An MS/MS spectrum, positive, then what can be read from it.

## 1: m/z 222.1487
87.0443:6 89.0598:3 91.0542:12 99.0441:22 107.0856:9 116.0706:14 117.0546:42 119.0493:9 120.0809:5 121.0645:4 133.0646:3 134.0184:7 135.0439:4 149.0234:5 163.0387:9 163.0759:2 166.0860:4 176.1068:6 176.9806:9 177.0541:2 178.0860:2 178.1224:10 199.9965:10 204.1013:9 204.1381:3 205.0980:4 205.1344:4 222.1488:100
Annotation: By mass alone: 120.0809 C8H10N+, 116.0706 C5H10NO2+, 107.0856 C8H11+, 91.0542 C7H7+, 89.0598 C4H9O2+, 87.0443 C4H7O2+. tR 2.4 min.

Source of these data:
Source given for the study: environmental samples
Mass spectrometer: Q Exactive
Preparation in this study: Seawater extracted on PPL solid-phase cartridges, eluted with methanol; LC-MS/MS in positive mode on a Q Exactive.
Material: seawater dissolved organic matter
Extract: PPL solid-phase extraction
Method: positive mode
Data set: Marine DOM Hawaii K-Bay Survey
